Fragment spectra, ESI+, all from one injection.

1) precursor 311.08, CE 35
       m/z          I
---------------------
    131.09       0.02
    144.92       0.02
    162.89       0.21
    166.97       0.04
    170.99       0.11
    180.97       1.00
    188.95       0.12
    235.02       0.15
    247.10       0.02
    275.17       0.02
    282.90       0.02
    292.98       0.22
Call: Ion formula probably C12H15N4O4S+. The call may need more than this one scan. It comes off at 22.6 min.

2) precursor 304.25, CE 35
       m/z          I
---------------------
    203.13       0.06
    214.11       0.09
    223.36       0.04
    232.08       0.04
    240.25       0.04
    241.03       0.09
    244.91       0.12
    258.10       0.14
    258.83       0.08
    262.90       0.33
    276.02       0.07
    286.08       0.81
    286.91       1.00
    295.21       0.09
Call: Ion formula probably C16H34NO4+. The call may need more than this one scan. It comes off at 22.7 min.

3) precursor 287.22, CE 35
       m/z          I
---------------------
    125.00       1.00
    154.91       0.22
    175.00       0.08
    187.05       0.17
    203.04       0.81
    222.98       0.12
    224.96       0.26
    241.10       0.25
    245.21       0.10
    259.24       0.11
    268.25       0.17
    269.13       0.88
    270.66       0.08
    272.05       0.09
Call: Ion formula probably C16H31O4+. The call may need more than this one scan. It comes off at 22.6 min.

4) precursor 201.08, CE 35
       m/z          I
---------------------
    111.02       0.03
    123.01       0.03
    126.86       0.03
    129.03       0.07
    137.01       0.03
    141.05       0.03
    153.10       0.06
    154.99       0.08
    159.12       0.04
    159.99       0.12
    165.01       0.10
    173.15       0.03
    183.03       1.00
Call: Ion formula probably C9H13O5+. The call may need more than this one scan. The spectrum may be mixed. It comes off at 22.6 min.

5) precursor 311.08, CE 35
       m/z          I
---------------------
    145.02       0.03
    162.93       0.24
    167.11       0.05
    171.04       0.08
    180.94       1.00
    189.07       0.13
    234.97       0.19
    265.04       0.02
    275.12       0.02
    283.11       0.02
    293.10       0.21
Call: Ion formula probably C12H15N4O4S+. The call may need more than this one scan. It comes off at 22.6 min.

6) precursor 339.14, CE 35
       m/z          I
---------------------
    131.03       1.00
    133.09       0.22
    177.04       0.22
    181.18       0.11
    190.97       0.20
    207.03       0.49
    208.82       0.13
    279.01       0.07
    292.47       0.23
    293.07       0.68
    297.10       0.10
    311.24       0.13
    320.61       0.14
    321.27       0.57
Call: Ion formula probably C15H24NaO7+. The call may need more than this one scan. The spectrum may be mixed. It comes off at 22.7 min.

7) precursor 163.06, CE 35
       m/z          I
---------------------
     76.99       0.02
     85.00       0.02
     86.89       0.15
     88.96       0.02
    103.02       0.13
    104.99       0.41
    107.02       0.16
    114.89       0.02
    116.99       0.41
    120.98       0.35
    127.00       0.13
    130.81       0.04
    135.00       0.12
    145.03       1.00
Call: Ion formula probably C6H11O5+. A better scan would help confirm this. It comes off at 22.6 min.

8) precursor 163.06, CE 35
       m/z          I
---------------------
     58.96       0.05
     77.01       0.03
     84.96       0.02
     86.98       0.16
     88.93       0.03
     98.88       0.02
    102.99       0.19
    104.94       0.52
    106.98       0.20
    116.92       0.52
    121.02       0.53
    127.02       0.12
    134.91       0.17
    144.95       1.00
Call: Ion formula probably C6H11O5+. A better scan would help confirm this. It comes off at 22.6 min.

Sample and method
Listed for the study as a whole: Petroselinum crispum, blank sample
Mass spectrometer: LTQ-FT (Thermo Fisher Scientific)
Sample: organism: Petroselinum crispum; treatment: greenhouse grown, 15N labeled; cultivar: Paramount; tissue: shoot
Dataset: LC-MS analysis of parsley
